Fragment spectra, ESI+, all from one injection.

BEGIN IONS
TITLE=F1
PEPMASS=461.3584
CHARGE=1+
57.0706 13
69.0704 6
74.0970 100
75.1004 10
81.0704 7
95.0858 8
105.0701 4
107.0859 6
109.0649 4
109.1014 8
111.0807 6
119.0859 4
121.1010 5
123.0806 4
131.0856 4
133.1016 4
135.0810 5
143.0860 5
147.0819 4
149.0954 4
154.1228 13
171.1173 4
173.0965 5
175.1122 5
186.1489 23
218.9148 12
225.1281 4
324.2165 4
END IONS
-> Tentative composition C24H49N2O6+. Retention time: 544 s.
Fragment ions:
  m/z 57.0706 C4H9+
  m/z 69.0704 C5H9+
  m/z 74.0970 C4H12N+
  m/z 81.0704 C6H9+
  m/z 95.0858 C7H11+
  m/z 107.0859 C8H11+
  m/z 109.0649 C7H9O+
  m/z 109.1014 C8H13+
  m/z 111.0807 C7H11O+
  m/z 119.0859 C9H11+
  m/z 121.1010 C9H13+
  m/z 133.1016 C10H13+
  m/z 135.0810 C9H11O+
  m/z 143.0860 C11H11+
  m/z 154.1228 C9H16NO+
  m/z 173.0965 C12H13O+
  m/z 175.1122 C12H15O+
  m/z 186.1489 C10H20NO2+
  m/z 225.1281 C16H17O+

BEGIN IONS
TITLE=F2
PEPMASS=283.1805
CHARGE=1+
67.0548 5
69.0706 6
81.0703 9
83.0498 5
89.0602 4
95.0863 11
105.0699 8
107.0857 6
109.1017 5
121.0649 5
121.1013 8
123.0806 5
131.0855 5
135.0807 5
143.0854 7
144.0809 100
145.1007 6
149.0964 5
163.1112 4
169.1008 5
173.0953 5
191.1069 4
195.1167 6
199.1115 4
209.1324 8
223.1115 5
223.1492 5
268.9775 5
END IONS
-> Ion C18H23N2O+, likely [M+H]+ of C18H22N2O; structure open. Likely class: Indoles and derivatives. Retention time: 544 s.
Fragment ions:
  m/z 67.0548 C5H7+
  m/z 69.0706 C5H9+
  m/z 81.0703 C6H9+
  m/z 83.0498 C5H7O+
  m/z 95.0863 C7H11+ (C11H12N2O lost)
  m/z 105.0699 C8H9+ (C10H14N2O lost)
  m/z 107.0857 C8H11+ (C10H12N2O lost)
  m/z 109.1017 C8H13+ (C10H10N2O lost)
  m/z 121.0649 C8H9O+ (C10H14N2 lost)
  m/z 121.1013 C9H13+ (C9H10N2O lost)
  m/z 123.0806 C8H11O+ (C10H12N2 lost)
  m/z 131.0855 C10H11+ (C8H12N2O lost)
  m/z 135.0807 C9H11O+ (C9H12N2 lost)
  m/z 143.0854 C11H11+ (C7H12N2O lost)
  m/z 144.0809 C10H10N+ (C8H13NO lost)
  m/z 145.1007 C11H13+ (C7H10N2O lost)
  m/z 149.0964 C10H13O+ (C8H10N2 lost)
  m/z 163.1112 C11H15O+ (C7H8N2 lost)
  m/z 169.1008 C13H13+ (C5H10N2O lost)
  m/z 195.1167 C15H15+ (C3H8N2O lost)
  m/z 199.1115 C14H15O+ (C4H8N2 lost)
  m/z 209.1324 C16H17+ (C2H6N2O lost)
  m/z 223.1115 C16H15O+ (C2H8N2 lost)
  m/z 223.1492 C17H19+ (CH4N2O lost)

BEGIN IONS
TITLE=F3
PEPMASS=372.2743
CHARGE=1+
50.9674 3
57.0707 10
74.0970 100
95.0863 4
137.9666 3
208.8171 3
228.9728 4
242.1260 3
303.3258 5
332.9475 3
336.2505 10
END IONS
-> Fragments with one fitting formula: 74.0970 C4H12N+. Formula candidates: C20H38NO5+ (score 0.43, explains 39%). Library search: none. Retention time: 544 s.

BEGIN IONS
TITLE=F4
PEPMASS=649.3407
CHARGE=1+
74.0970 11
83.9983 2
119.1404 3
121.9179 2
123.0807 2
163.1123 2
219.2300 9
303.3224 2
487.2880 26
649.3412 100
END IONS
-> Precursor loses C6H10O5 to 487.2880. Fragments with one fitting formula: 163.1123 C11H15O+, 123.0807 C8H11O+, 74.0970 C4H12N+. No formula scored well. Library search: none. Retention time: 546 s.

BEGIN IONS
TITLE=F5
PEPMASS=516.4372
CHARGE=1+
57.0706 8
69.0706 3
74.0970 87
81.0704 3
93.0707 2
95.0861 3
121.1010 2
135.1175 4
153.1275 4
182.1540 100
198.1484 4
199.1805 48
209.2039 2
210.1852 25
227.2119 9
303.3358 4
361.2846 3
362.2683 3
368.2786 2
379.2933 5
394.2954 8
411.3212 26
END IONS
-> Fragments with one fitting formula: 74.0970 C4H12N+. Formula candidates: C28H58N3O5+ (score 0.15, explains 58%). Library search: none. Retention time: 555 s.

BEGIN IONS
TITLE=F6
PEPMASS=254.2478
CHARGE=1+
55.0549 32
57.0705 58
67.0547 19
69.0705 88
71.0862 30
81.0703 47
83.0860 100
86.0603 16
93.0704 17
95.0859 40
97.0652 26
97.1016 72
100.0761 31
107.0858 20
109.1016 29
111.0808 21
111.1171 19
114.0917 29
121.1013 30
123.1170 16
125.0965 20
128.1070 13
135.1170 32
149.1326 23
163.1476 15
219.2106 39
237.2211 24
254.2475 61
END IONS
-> Ion C16H32NO+, likely [M+H]+ of C16H31NO; structure open. Likely class: Fatty Acyls. Retention time: 557 s.
Fragment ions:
  m/z 55.0549 C4H7+ (C12H25NO lost)
  m/z 57.0705 C4H9+ (C12H23NO lost)
  m/z 67.0547 C5H7+ (C11H25NO lost)
  m/z 69.0705 C5H9+ (C11H23NO lost)
  m/z 71.0862 C5H11+ (C11H21NO lost)
  m/z 81.0703 C6H9+ (C10H23NO lost)
  m/z 83.0860 C6H11+ (C10H21NO lost)
  m/z 86.0603 C4H8NO+ (C12H24 lost)
  m/z 93.0704 C7H9+ (C9H23NO lost)
  m/z 95.0859 C7H11+ (C9H21NO lost)
  m/z 97.0652 C6H9O+ (C10H23N lost)
  m/z 97.1016 C7H13+ (C9H19NO lost)
  m/z 100.0761 C5H10NO+ (C11H22 lost)
  m/z 107.0858 C8H11+ (C8H21NO lost)
  m/z 109.1016 C8H13+ (C8H19NO lost)
  m/z 111.0808 C7H11O+ (C9H21N lost)
  m/z 111.1171 C8H15+ (C8H17NO lost)
  m/z 114.0917 C6H12NO+ (C10H20 lost)
  m/z 121.1013 C9H13+ (C7H19NO lost)
  m/z 123.1170 C9H15+ (C7H17NO lost)
  m/z 125.0965 C8H13O+ (C8H19N lost)
  m/z 128.1070 C7H14NO+ (C9H18 lost)
  m/z 135.1170 C10H15+ (C6H17NO lost)
  m/z 219.2106 C16H27+ (H2O + NH3 lost)
  m/z 237.2211 C16H29O+ (NH3 lost)
  m/z 254.2475 C16H32NO+ (precursor)

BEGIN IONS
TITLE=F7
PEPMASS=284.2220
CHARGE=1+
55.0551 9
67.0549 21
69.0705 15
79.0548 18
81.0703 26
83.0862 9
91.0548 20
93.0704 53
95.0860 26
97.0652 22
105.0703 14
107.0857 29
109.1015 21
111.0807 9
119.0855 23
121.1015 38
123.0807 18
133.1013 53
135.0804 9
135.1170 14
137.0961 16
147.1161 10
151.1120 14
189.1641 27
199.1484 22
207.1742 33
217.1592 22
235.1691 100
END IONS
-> Ion C16H30NO3+, likely [M+NH4]+ of C16H26O3; structure open. Retention time: 558 s.
Fragment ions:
  m/z 55.0551 C4H7+
  m/z 67.0549 C5H7+
  m/z 69.0705 C5H9+
  m/z 79.0548 C6H7+
  m/z 81.0703 C6H9+
  m/z 83.0862 C6H11+
  m/z 91.0548 C7H7+ (C9H23NO3 lost)
  m/z 93.0704 C7H9+ (C9H21NO3 lost)
  m/z 95.0860 C7H11+ (C9H19NO3 lost)
  m/z 97.0652 C6H9O+ (C10H21NO2 lost)
  m/z 105.0703 C8H9+ (C8H21NO3 lost)
  m/z 107.0857 C8H11+ (C8H19NO3 lost)
  m/z 109.1015 C8H13+ (C8H17NO3 lost)
  m/z 111.0807 C7H11O+ (C9H19NO2 lost)
  m/z 119.0855 C9H11+ (C7H19NO3 lost)
  m/z 121.1015 C9H13+ (C7H17NO3 lost)
  m/z 123.0807 C8H11O+ (C8H19NO2 lost)
  m/z 133.1013 C10H13+ (C6H17NO3 lost)
  m/z 135.0804 C9H11O+ (C7H19NO2 lost)
  m/z 135.1170 C10H15+ (C6H15NO3 lost)
  m/z 137.0961 C9H13O+ (C7H17NO2 lost)
  m/z 151.1120 C10H15O+ (C6H15NO2 lost)
  m/z 189.1641 C14H21+ (C2H9NO3 lost)
  m/z 199.1484 C15H19+ (CH11NO3 lost)
  m/z 207.1742 C14H23O+ (C2H7NO2 lost)
  m/z 217.1592 C15H21O+ (CH9NO2 lost)
  m/z 235.1691 C15H23O2+ (CH7NO lost)

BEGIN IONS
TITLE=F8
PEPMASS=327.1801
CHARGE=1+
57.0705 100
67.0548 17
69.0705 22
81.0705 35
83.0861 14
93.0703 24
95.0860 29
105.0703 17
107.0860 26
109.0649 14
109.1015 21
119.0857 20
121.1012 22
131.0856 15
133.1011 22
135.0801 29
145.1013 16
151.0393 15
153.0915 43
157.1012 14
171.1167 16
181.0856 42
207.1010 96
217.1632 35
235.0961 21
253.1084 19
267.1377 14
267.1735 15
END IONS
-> Tentative composition C17H27O6+. Retention time: 561 s.
Fragment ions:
  m/z 57.0705 C4H9+
  m/z 67.0548 C5H7+
  m/z 69.0705 C5H9+
  m/z 81.0705 C6H9+
  m/z 83.0861 C6H11+
  m/z 93.0703 C7H9+
  m/z 95.0860 C7H11+
  m/z 105.0703 C8H9+
  m/z 107.0860 C8H11+
  m/z 109.0649 C7H9O+
  m/z 109.1015 C8H13+
  m/z 119.0857 C9H11+
  m/z 121.1012 C9H13+
  m/z 131.0856 C10H11+ (C7H16O6 lost)
  m/z 133.1011 C10H13+ (C7H14O6 lost)
  m/z 135.0801 C9H11O+ (C8H16O5 lost)
  m/z 145.1013 C11H13+ (C6H14O6 lost)
  m/z 151.0393 C8H7O3+ (C9H20O3 lost)
  m/z 153.0915 C9H13O2+ (C8H14O4 lost)
  m/z 157.1012 C12H13+ (C5H14O6 lost)
  m/z 171.1167 C13H15+ (C4H12O6 lost)
  m/z 181.0856 C10H13O3+ (C7H14O3 lost)
  m/z 253.1084 C13H17O5+ (C4H10O lost)

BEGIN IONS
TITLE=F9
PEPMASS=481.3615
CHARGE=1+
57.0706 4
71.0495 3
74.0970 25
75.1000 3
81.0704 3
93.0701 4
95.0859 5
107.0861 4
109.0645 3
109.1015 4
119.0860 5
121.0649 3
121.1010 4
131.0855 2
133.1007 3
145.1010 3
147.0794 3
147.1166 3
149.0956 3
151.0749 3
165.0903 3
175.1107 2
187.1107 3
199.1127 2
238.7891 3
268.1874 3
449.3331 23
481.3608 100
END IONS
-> Fragments with one fitting formula: 131.0855 C10H11+, 121.0649 C8H9O+, 119.0860 C9H11+, 109.1015 C8H13+, 107.0861 C8H11+, 95.0859 C7H11+, 93.0701 C7H9+, 81.0704 C6H9+, 74.0970 C4H12N+, 71.0495 C4H7O+. No formula scored well. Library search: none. Retention time: 562 s.

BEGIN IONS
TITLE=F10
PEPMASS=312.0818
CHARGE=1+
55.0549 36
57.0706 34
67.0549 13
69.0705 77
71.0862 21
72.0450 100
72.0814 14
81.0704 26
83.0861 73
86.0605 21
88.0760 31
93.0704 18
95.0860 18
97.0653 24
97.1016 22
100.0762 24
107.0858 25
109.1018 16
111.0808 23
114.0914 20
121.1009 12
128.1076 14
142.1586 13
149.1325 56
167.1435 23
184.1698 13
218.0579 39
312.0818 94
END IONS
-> Fragments with one fitting formula: 114.0914 C6H12NO+, 111.0808 C7H11O+, 109.1018 C8H13+, 107.0858 C8H11+, 100.0762 C5H10NO+, 97.1016 C7H13+, 97.0653 C6H9O+, 95.0860 C7H11+, 93.0704 C7H9+, 88.0760 C4H10NO+, 86.0605 C4H8NO+, 83.0861 C6H11+, 81.0704 C6H9+, 72.0814 C4H10N+, 72.0450 C3H6NO+, 71.0862 C5H11+, 69.0705 C5H9+, 67.0549 C5H7+. Formula candidates: C8H20NNaO8P+ (score 0.19, explains 79%); C15H19ClNO2S+ (score 0.18, explains 84%). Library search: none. Retention time: 567 s.

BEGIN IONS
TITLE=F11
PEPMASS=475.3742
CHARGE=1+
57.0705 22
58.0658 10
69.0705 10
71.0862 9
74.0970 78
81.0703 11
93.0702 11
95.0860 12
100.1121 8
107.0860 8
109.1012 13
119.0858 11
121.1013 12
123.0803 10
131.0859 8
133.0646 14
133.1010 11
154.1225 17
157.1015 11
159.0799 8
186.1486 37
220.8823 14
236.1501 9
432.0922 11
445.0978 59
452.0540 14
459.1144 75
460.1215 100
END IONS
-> Fragments with one fitting formula: 157.1015 C12H13+, 131.0859 C10H11+, 123.0803 C8H11O+, 121.1013 C9H13+, 119.0858 C9H11+, 109.1012 C8H13+, 107.0860 C8H11+, 100.1121 C6H14N+, 95.0860 C7H11+, 93.0702 C7H9+, 81.0703 C6H9+, 74.0970 C4H12N+, 71.0862 C5H11+, 69.0705 C5H9+, 57.0705 C4H9+. No formula scored well. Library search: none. Retention time: 568 s.

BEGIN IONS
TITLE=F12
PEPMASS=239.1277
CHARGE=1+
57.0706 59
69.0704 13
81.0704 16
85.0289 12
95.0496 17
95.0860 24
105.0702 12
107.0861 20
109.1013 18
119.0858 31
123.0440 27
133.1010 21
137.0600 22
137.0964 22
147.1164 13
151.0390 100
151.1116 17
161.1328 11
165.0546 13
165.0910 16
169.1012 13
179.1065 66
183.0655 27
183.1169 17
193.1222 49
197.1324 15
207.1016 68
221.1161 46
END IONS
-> Ion C13H19O4+, likely [M+H]+ of C13H18O4; structure open. Retention time: 570 s.
Fragment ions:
  m/z 57.0706 C4H9+ (C9H10O4 lost)
  m/z 69.0704 C5H9+ (C8H10O4 lost)
  m/z 81.0704 C6H9+ (C7H10O4 lost)
  m/z 85.0289 C4H5O2+ (C9H14O2 lost)
  m/z 95.0496 C6H7O+ (C7H12O3 lost)
  m/z 95.0860 C7H11+ (C6H8O4 lost)
  m/z 105.0702 C8H9+ (C5H10O4 lost)
  m/z 107.0861 C8H11+ (C5H8O4 lost)
  m/z 109.1013 C8H13+ (C5H6O4 lost)
  m/z 119.0858 C9H11+ (C4H8O4 lost)
  m/z 123.0440 C7H7O2+ (C6H12O2 lost)
  m/z 133.1010 C10H13+ (C3H6O4 lost)
  m/z 137.0600 C8H9O2+ (C5H10O2 lost)
  m/z 137.0964 C9H13O+ (C4H6O3 lost)
  m/z 147.1164 C11H15+ (C2H4O4 lost)
  m/z 151.0390 C8H7O3+ (C5H12O lost)
  m/z 151.1116 C10H15O+ (C3H4O3 lost)
  m/z 161.1328 C12H17+ (CH2O4 lost)
  m/z 165.0546 C9H9O3+ (C4H10O lost)
  m/z 165.0910 C10H13O2+ (C3H6O2 lost)
  m/z 179.1065 C11H15O2+ (C2H4O2 lost)
  m/z 183.0655 C9H11O4+ (C4H8 lost)
  m/z 193.1222 C12H17O2+ (CH2O2 lost)
  m/z 207.1016 C12H15O3+ (CH4O lost)

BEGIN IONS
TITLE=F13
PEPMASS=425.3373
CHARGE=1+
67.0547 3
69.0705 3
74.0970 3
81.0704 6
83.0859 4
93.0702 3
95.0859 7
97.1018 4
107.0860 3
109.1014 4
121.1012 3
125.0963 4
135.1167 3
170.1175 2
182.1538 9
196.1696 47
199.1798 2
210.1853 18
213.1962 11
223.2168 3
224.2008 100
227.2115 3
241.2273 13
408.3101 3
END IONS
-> Ion C24H45N2O4+, likely [M+H]+ of C24H44N2O4; structure open. Retention time: 572 s.
Fragment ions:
  m/z 81.0704 C6H9+
  m/z 95.0859 C7H11+
  m/z 125.0963 C8H13O+
  m/z 182.1538 C11H20NO+
  m/z 196.1696 C12H22NO+
  m/z 210.1853 C13H24NO+
  m/z 213.1962 C12H25N2O+
  m/z 224.2008 C14H26NO+
  m/z 241.2273 C14H29N2O+ (C10H16O3 lost)

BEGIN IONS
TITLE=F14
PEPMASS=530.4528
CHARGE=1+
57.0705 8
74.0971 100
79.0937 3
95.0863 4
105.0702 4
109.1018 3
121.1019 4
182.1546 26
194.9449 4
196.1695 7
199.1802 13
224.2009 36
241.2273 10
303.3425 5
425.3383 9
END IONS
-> Fragments with one fitting formula: 74.0971 C4H12N+, 57.0705 C4H9+. Formula candidates: C29H60N3O5+ (score 0.20, explains 63%). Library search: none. Retention time: 572 s.

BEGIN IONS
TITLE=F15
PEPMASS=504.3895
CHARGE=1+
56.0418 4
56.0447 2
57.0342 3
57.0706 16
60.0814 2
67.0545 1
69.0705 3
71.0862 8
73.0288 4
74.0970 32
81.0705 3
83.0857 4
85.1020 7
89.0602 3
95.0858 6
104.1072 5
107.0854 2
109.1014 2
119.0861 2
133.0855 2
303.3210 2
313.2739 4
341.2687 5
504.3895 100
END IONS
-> Tentative composition C27H54NO7+. Retention time: 573 s.
Fragment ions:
  m/z 57.0342 C3H5O+
  m/z 57.0706 C4H9+
  m/z 60.0814 C3H10N+
  m/z 67.0545 C5H7+
  m/z 69.0705 C5H9+
  m/z 71.0862 C5H11+
  m/z 73.0288 C3H5O2+
  m/z 74.0970 C4H12N+
  m/z 81.0705 C6H9+
  m/z 83.0857 C6H11+
  m/z 85.1020 C6H13+
  m/z 95.0858 C7H11+
  m/z 104.1072 C5H14NO+
  m/z 107.0854 C8H11+
  m/z 109.1014 C8H13+
  m/z 119.0861 C9H11+
  m/z 313.2739 C19H37O3+ (C8H17NO4 lost)
  m/z 341.2687 C20H37O4+ (C7H17NO3 lost)
  m/z 504.3895 C27H54NO7+ (precursor)

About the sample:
Source given for the study: environmental samples
Instrument: Q Exactive HF
Preparation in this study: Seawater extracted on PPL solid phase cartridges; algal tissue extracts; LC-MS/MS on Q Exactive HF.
Setting: kelp forest site 1
Extract: PPL solid phase extraction
Water position: Benthos
Material: seawater dissolved organic matter
Data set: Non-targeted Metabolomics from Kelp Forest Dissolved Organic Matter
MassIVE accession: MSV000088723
